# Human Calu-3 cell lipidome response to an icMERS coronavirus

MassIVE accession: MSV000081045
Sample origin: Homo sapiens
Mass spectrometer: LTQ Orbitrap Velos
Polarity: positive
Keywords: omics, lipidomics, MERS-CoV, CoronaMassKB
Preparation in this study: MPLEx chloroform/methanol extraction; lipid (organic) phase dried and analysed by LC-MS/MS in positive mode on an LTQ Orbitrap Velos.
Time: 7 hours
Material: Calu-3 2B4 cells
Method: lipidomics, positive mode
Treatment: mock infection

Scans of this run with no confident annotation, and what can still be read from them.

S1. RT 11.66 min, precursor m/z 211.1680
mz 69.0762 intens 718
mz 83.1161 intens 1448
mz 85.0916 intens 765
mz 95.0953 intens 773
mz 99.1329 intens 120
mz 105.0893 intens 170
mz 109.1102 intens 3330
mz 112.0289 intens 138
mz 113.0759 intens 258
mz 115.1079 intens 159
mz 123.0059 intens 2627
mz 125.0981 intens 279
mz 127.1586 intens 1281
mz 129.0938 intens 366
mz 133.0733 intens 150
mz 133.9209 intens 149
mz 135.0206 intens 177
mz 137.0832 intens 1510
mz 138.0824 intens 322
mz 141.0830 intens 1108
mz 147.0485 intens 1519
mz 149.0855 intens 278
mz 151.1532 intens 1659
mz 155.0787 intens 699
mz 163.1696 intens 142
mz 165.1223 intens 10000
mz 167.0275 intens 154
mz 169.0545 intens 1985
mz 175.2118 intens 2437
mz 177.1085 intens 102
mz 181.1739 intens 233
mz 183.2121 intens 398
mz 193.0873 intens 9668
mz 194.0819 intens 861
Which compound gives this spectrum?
Ion formula C13H23O2+; adduct and structure open. A better scan would help confirm this. Some main peaks are unassigned, so the spectrum may be mixed.

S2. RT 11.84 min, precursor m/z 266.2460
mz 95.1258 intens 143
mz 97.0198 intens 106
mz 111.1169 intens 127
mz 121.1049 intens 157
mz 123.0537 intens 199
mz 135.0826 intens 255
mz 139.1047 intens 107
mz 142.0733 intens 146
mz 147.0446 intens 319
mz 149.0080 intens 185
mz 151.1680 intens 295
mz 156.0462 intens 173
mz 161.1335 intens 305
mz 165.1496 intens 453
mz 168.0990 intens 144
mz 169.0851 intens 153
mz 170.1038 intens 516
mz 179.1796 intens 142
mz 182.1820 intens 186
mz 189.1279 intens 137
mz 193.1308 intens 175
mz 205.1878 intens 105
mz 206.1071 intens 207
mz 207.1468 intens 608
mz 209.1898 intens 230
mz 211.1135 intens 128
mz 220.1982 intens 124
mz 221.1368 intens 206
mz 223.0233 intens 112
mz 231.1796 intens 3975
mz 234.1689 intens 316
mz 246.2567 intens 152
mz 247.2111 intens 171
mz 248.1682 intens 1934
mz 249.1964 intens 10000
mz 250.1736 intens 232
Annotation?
Tentative composition C17H32NO+. Some main peaks are unassigned, so the spectrum may be mixed.

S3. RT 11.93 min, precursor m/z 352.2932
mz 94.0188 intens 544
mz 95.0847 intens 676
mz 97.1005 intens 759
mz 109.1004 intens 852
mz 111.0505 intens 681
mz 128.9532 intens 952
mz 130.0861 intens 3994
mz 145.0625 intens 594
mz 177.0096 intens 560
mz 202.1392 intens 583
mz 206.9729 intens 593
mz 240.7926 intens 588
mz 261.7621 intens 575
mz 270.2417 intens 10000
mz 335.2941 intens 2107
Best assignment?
Tentative composition C20H38N3O2+. A better scan would help confirm this. Estimated probability 0.79.
Assigned peaks: 270.2417 = C16H32NO2+ (loss of C4H6N2); 130.0861 = C6H12NO2+; 109.1004 = C8H13+; 97.1005 = C7H13+; 95.0847 = C7H11+

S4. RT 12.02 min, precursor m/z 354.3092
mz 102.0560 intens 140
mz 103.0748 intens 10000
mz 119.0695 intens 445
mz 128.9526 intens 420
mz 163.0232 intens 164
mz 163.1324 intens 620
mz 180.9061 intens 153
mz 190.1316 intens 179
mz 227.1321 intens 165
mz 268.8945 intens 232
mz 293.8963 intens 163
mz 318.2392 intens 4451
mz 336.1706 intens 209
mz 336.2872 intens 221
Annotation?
Likely siloxane background ion. A better scan would help confirm this. Estimated probability 0.93.

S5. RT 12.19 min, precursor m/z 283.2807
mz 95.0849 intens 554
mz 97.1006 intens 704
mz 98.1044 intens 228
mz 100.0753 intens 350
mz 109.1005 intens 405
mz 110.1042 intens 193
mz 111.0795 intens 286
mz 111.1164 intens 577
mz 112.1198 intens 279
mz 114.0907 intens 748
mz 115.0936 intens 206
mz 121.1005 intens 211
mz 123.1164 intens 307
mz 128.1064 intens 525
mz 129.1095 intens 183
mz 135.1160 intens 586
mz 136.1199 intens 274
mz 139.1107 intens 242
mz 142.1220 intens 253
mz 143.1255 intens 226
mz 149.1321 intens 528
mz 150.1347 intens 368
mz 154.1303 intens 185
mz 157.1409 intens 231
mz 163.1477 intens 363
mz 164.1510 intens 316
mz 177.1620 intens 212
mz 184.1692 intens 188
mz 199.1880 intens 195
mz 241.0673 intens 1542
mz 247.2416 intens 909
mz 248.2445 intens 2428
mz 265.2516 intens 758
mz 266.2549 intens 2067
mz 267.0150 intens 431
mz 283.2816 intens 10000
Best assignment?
Ion formula C18H36NO+; adduct and structure open. What was isolated is the M+1 isotope of that ion.

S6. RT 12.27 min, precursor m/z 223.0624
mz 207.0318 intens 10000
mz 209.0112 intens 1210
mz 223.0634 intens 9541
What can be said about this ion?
Likely siloxane background ion. Estimated probability 0.95.

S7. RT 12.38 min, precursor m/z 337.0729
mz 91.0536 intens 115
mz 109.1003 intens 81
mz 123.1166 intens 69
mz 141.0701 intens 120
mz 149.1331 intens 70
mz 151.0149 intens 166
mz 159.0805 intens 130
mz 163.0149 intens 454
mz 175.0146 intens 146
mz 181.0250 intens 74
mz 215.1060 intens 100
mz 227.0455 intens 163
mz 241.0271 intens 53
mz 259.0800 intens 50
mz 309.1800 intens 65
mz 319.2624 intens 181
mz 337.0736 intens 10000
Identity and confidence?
Small ions: 123.1166 C9H15+, 109.1003 C8H13+, 91.0536 C7H7+.

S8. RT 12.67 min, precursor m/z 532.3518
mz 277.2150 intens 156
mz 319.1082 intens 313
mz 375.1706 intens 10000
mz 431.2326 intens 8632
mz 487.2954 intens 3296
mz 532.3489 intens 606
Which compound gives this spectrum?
Precursor loses C2H7N to 487.2954. Ranked ion formulas (unconfirmed): C31H51NO4P+, score 0.21.

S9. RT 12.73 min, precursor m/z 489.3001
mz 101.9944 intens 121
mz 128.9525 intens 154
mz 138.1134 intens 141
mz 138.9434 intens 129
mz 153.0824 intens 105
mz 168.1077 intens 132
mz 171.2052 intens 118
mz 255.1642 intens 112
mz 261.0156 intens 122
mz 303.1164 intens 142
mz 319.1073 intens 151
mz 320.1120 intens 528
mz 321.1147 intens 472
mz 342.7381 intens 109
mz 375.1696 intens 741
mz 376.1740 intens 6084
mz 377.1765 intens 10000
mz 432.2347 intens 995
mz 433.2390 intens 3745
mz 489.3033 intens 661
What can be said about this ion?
Tentative composition C29H44O4P+. What was isolated is the M+2 isotope of that ion.

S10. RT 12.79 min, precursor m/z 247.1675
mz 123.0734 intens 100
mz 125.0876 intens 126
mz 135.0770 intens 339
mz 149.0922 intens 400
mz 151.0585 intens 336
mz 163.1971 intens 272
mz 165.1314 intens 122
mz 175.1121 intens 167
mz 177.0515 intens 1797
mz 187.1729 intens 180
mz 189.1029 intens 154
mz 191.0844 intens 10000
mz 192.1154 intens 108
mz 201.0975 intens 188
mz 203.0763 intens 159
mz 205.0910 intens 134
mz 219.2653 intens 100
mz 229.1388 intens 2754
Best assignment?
Ion formula C16H23O2+; adduct and structure open. A better scan would help confirm this. Some main peaks are unassigned, so the spectrum may be mixed.

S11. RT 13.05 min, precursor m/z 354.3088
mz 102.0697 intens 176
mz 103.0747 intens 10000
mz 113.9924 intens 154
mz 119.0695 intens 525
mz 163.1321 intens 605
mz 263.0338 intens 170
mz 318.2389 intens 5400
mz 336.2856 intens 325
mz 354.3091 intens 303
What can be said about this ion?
Small ions: 119.0695 C5H11O3+, 103.0747 C5H11O2+.

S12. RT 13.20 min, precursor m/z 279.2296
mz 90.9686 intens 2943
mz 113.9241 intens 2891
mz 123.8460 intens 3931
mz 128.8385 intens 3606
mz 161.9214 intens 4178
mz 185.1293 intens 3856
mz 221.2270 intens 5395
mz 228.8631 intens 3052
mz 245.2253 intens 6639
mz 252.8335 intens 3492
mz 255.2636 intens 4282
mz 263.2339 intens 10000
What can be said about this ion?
Tentative composition C18H31O2+. A better scan would help confirm this. Some main peaks are unassigned, so the spectrum may be mixed.

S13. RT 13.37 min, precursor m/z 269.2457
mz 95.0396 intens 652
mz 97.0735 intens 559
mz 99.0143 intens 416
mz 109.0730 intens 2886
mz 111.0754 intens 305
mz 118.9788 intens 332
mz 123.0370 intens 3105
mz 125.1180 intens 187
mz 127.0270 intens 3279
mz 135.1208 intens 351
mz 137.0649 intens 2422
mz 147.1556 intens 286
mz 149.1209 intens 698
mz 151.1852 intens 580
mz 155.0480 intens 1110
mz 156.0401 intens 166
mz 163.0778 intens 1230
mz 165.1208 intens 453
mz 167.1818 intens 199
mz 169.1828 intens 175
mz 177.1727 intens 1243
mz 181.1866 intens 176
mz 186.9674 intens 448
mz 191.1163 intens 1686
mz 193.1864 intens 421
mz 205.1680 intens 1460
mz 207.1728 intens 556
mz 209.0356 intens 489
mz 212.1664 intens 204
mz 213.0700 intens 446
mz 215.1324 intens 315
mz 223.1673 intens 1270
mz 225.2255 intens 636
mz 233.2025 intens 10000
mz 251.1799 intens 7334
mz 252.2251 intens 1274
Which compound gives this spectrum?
Ion formula C17H33O2+; adduct and structure open. A better scan would help confirm this. Some main peaks are unassigned, so the spectrum may be mixed.

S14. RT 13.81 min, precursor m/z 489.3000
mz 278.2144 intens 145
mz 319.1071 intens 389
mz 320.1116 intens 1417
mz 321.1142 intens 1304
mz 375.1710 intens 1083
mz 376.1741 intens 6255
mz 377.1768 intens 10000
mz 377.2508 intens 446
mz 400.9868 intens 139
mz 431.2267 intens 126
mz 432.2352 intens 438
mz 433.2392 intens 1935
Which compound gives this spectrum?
Tentative composition C29H44O4P+. What was isolated is the M+2 isotope of that ion.

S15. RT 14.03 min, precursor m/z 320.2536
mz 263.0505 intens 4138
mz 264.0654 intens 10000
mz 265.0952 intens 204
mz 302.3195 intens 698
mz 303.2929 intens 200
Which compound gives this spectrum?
Ion formula C18H35NNaO2+; adduct and structure open. This ion alone may not settle the call.

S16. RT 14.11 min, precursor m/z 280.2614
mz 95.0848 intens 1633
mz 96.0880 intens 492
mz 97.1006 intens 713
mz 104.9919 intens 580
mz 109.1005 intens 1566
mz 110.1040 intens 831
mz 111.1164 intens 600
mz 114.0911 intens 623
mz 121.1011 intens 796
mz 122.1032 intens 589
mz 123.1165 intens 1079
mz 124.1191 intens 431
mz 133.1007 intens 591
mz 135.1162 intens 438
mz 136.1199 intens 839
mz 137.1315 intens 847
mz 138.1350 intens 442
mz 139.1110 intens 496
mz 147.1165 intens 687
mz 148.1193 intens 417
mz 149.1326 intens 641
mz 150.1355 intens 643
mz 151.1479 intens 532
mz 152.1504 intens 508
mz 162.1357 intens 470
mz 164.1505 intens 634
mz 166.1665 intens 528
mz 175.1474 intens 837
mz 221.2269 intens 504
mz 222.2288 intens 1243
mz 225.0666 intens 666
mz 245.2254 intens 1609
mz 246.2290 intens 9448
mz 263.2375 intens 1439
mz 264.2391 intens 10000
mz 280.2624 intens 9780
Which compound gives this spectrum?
Tentative composition C18H34NO+. Some main peaks are unassigned, so the spectrum may be mixed.
